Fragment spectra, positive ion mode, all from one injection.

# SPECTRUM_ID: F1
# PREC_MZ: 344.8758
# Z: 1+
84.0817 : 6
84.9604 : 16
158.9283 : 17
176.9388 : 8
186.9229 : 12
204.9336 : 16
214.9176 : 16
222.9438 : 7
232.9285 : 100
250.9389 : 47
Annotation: Reads as inorganic or metal-containing ion. Retention 0.3 min.

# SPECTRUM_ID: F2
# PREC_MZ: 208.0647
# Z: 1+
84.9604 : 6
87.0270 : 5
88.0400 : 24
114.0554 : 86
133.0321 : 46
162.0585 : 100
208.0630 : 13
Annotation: Tentatively 2-(carboxymethylamino)-4-methylsulfanylbutanoic acid, CSCCC(NCC(=O)O)C(=O)O (C7H13NO4S, [M+H]+). Likely class: Carboxylic acids and derivatives. Retention 0.4 min.
Peaks:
- 87.0270 = C4H7S+ (C3H7NO4 lost)
- 88.0400 = C3H6NO2+ (C4H8O2S lost)
- 114.0554 = C5H8NO2+ (C2H6O2S lost)
- 133.0321 = C5H9O2S+ (C2H5NO2 lost)
- 162.0585 = C6H12NO2S+ (CH2O2 lost)
- 208.0630 = precursor
Chance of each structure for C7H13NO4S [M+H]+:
- 2-(carboxymethylamino)-4-methylsulfanylbutanoic acid, CSCCC(NCC(=O)O)C(=O)O 60%
- something else 40%

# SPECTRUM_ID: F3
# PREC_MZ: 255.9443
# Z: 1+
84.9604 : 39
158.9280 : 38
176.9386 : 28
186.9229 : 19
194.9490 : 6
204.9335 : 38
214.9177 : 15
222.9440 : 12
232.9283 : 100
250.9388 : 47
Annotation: Reads as inorganic or metal-containing ion. Retention 0.3 min.

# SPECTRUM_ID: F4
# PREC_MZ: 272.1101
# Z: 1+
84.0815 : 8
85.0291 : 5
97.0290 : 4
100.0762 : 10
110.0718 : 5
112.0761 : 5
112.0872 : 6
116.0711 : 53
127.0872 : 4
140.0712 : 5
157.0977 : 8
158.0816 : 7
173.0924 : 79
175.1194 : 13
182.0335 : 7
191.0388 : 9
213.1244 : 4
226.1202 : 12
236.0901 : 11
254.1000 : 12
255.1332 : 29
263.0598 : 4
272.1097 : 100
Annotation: Neutral losses: H2O to 254.1000, 2 H2O to 236.0901. Small ions: 158.0816 C7H12NO3+, 116.0711 C5H10NO2+, 112.0761 C6H10NO+, 100.0762 C5H10NO+, 85.0291 C4H5O2+, 84.0815 C5H10N+. Retention 0.4 min.

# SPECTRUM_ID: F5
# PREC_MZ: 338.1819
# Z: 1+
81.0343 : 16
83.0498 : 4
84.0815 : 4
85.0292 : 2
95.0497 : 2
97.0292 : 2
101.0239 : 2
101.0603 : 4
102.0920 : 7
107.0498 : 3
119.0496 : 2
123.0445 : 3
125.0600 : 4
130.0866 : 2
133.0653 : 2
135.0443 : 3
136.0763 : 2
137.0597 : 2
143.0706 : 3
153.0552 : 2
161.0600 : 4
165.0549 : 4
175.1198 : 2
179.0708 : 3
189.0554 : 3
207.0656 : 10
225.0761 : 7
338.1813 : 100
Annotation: Small ions: 143.0706 C7H11O3+, 136.0763 C8H10NO+, 130.0866 C6H12NO2+, 125.0600 C7H9O2+, 123.0445 C7H7O2+, 107.0498 C7H7O+, 102.0920 C5H12NO+, 101.0603 C5H9O2+, 101.0239 C4H5O3+, 97.0292 C5H5O2+, 95.0497 C6H7O+, 85.0292 C4H5O2+, 84.0815 C5H10N+, 83.0498 C5H7O+, 81.0343 C5H5O+. Possible markers: 84.0815 (lysine or pipecolate immonium). Retention 0.4 min.

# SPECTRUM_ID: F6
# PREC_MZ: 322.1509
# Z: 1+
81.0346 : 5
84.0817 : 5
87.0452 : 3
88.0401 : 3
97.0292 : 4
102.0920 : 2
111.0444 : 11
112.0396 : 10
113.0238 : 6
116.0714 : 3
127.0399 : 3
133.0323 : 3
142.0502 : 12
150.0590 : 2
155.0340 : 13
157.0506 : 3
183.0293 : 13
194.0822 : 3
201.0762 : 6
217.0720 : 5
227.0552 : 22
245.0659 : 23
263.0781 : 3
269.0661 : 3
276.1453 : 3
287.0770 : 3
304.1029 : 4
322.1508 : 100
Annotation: Ion formula probably C13H24NO8+. Retention 0.4 min.
Peaks:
- 81.0346 = C5H5O+
- 84.0817 = C5H10N+
- 87.0452 = C4H7O2+
- 88.0401 = C3H6NO2+
- 97.0292 = C5H5O2+
- 102.0920 = C5H12NO+
- 111.0444 = C6H7O2+
- 112.0396 = C5H6NO2+
- 113.0238 = C5H5O3+
- 116.0714 = C5H10NO2+
- 127.0399 = C6H7O3+ (C7H17NO5 lost)
- 142.0502 = C6H8NO3+ (C7H16O5 lost)
- 155.0340 = C7H7O4+ (C6H17NO4 lost)
- 157.0506 = C7H9O4+ (C6H15NO4 lost)
- 194.0822 = C10H12NO3+ (C3H12O5 lost)
- 201.0762 = C9H13O5+ (C4H11NO3 lost)
- 217.0720 = C9H13O6+ (C4H11NO2 lost)
- 227.0552 = C10H11O6+ (C3H13NO2 lost)
- 245.0659 = C10H13O7+ (C3H11NO lost)
- 263.0781 = C10H15O8+ (C3H9N lost)
- 276.1453 = C12H22NO6+ (CH2O2 lost)
- 322.1508 = precursor

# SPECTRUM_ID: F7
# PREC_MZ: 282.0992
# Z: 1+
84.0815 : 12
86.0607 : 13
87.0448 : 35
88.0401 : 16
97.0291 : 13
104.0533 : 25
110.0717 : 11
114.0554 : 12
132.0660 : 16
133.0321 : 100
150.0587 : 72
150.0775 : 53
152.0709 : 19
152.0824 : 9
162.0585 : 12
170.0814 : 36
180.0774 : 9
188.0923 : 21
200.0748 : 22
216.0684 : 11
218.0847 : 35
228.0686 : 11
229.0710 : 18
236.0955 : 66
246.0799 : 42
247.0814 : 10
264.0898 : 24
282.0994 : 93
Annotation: Neutral losses: H2O to 264.0898, 2 H2O to 246.0799, CH2O2 to 236.0955, CH2O2 + H2O to 218.0847. Small ions: 152.0824 C7H10N3O+, 152.0709 C8H10NO2+, 132.0660 C5H10NO3+, 114.0554 C5H8NO2+, 110.0717 C5H8N3+, 97.0291 C5H5O2+, 88.0401 C3H6NO2+, 87.0448 C4H7O2+, 86.0607 C4H8NO+, 84.0815 C5H10N+. Retention 0.5 min.

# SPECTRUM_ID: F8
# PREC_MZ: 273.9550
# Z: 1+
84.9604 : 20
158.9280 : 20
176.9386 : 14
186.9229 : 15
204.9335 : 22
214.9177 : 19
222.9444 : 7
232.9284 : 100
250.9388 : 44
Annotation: Reads as inorganic or metal-containing ion. Retention 0.3 min.

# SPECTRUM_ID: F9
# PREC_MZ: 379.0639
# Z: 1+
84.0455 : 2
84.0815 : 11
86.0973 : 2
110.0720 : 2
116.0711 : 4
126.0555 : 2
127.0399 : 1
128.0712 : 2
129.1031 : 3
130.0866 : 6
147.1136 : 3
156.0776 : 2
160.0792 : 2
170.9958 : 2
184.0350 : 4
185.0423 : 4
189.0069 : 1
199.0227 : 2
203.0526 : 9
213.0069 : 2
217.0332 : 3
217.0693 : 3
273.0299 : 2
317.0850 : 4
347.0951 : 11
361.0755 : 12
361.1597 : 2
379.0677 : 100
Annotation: Small ions: 147.1136 C6H15N2O2+, 130.0866 C6H12NO2+, 129.1031 C6H13N2O+, 128.0712 C6H10NO2+, 127.0399 C6H7O3+, 126.0555 C6H8NO2+, 116.0711 C5H10NO2+, 86.0973 C5H12N+, 84.0815 C5H10N+. Possible markers: 84.0815 (lysine or pipecolate immonium). Retention 0.4 min.

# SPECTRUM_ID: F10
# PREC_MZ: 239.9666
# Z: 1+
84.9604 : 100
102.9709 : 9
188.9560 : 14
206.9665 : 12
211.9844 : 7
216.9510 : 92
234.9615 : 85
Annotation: Reads as inorganic or metal-containing ion. Retention 0.3 min.

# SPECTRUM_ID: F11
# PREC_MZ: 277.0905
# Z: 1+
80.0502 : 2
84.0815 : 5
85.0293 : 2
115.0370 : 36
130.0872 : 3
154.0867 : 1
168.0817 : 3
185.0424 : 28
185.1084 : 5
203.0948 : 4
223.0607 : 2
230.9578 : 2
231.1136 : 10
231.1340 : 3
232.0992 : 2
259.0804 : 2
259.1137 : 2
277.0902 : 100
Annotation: Neutral losses: C6H10O5 to 115.0370. Small ions: 130.0872 C6H12NO2+, 85.0293 C4H5O2+, 84.0815 C5H10N+, 80.0502 C5H6N+. Retention 0.6 min.

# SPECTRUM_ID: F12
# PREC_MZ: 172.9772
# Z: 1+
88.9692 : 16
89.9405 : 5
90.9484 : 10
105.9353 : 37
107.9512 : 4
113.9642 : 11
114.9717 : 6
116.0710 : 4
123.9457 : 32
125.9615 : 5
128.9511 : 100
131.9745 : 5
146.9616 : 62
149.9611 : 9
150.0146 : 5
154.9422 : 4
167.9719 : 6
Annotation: Reads as inorganic or metal-containing ion. Retention 0.5 min.

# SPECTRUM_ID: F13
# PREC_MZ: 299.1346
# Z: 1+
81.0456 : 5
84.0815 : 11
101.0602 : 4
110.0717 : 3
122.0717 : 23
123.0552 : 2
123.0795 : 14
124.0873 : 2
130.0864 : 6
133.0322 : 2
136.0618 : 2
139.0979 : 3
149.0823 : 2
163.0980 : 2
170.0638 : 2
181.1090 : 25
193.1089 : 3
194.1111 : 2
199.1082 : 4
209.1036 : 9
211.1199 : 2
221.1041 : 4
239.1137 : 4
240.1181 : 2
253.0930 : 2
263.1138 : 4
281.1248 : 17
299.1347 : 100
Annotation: Tentative formulas, best first: C12H19N4O5+, score 0.66. If right, neutral C12H18N4O5, [M+H]+. If C12H19N4O5+: fragments: 281.1248 C12H17N4O4+, 263.1138 C12H15N4O3+, 253.0930 C10H13N4O4+, 239.1137 C10H15N4O3+, 221.1041 C10H13N4O2+, 211.1199 C9H15N4O2+, 209.1036 C9H13N4O2+, 199.1082 C9H15N2O3+, 193.1089 C9H13N4O+, 181.1090 C8H13N4O+, 139.0979 C6H11N4+, 136.0618 C4H10NO4+, 130.0864 C6H12NO2+, 124.0873 C6H10N3+, 123.0552 C6H7N2O+, 122.0717 C6H8N3+, 110.0717 C5H8N3+, 101.0602 C5H9O2+, 84.0815 C5H10N+, 81.0456 C4H5N2+. Neutral losses: H2O to 281.1248, 2 H2O to 263.1138, C2H4O2 to 239.1137. Retention 0.4 min.

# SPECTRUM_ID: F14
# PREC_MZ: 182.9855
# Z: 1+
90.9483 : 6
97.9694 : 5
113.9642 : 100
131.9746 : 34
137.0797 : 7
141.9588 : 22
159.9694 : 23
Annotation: Reads as inorganic or metal-containing ion. Retention 0.6 min.

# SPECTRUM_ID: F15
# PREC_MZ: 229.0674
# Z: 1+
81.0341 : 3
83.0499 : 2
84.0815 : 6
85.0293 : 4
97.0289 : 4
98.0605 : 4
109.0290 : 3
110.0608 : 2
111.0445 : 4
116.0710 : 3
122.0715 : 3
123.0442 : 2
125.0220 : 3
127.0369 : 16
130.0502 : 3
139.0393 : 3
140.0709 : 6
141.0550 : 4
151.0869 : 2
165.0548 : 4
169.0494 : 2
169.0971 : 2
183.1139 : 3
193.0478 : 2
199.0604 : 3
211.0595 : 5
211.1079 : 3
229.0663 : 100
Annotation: Neutral losses: 2 H2O to 193.0478. Small ions: 85.0293 C4H5O2+, 83.0499 C5H7O+. Retention 0.5 min.

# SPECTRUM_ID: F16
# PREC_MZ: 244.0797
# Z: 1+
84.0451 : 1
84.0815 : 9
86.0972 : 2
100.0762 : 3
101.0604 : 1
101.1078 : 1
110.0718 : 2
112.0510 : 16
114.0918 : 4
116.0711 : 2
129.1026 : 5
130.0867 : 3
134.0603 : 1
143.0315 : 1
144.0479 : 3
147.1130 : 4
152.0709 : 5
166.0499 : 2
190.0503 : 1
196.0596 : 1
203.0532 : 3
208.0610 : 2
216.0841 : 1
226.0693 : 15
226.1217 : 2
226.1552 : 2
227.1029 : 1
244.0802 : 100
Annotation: Likely formula C8H15NO6 ([M+Na]+, ion C8H15NNaO6+). Retention 0.4 min.
Peaks:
- 84.0451 = C4H6NO+ (C4H9NaO5 lost)
- 84.0815 = C5H10N+ (C3H5NaO6 lost)
- 86.0972 = C5H12N+ (C3H3NaO6 lost)
- 100.0762 = C5H10NO+ (C3H5NaO5 lost)
- 101.0604 = C5H9O2+ (C3H6NNaO4 lost)
- 114.0918 = C6H12NO+ (C2H3NaO5 lost)
- 116.0711 = C5H10NO2+ (C3H5NaO4 lost)
- 130.0867 = C6H12NO2+ (C2H3NaO4 lost)
- 134.0603 = C8H8NO+ (H7NaO5 lost)
- 143.0315 = C4H8NaO4+ (C4H7NO2 lost)
- 152.0709 = C8H10NO2+ (H5NaO4 lost)
- 166.0499 = C8H8NO3+ (H7NaO3 lost)
- 196.0596 = C7H11NNaO4+ (CH4O2 lost)
- 203.0532 = C6H12NaO6+ (C2H3N lost)
- 216.0841 = C7H15NNaO5+ (CO lost)
- 226.0693 = C8H13NNaO5+ (H2O lost)
- 244.0802 = precursor
Chance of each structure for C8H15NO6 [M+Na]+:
- N-Acetyl-D-Mannosamine, CC(=O)NC(C=O)C(O)C(O)C(O)CO 18%
- N-acetylglucosamine, CC(=O)NC1C(O)OC(CO)C(O)C1O 10%
- something else 72%

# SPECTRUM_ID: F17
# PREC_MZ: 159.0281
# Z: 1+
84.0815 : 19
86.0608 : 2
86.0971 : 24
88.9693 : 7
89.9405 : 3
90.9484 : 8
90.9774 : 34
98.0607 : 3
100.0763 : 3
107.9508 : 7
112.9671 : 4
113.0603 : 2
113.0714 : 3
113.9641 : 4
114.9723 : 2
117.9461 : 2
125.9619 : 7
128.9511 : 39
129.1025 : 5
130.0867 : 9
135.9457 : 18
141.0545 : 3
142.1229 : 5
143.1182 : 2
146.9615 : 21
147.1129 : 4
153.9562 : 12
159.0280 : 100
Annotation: Reads as inorganic or metal-containing ion. Retention 0.6 min.

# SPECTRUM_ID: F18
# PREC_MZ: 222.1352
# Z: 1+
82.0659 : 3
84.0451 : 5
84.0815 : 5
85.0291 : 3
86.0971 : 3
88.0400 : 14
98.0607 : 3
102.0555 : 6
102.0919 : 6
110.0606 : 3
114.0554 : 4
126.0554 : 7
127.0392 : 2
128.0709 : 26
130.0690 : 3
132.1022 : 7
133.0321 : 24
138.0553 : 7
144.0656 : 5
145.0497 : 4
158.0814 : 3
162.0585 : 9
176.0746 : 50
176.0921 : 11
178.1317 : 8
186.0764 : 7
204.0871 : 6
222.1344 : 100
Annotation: Small ions: 132.1022 C6H14NO2+, 102.0919 C5H12NO+, 102.0555 C4H8NO2+, 88.0400 C3H6NO2+, 86.0971 C5H12N+, 84.0815 C5H10N+. Retention 0.4 min.

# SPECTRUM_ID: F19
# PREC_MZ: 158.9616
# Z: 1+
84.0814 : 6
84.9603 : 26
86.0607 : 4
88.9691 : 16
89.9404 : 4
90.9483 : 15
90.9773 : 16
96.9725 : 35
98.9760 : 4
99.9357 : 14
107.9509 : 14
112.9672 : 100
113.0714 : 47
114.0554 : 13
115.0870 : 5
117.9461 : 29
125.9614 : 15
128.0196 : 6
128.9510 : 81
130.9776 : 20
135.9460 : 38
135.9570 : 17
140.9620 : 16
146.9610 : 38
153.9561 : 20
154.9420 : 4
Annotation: Reads as inorganic or metal-containing ion. Retention 0.3 min.

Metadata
Sample origin: Mus musculus
Mass spectrometer: Q Exactive
Study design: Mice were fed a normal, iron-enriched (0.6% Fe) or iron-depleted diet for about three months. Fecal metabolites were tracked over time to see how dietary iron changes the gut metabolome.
This injection: extract: methanol-water (4:1); material: feces; method: C18 reverse phase, positive ESI, Q Exactive; time: day 96; treatment: iron-deficient diet; health: healthy
Title: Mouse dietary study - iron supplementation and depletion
Keywords: Dietary study, iron, metals
Repository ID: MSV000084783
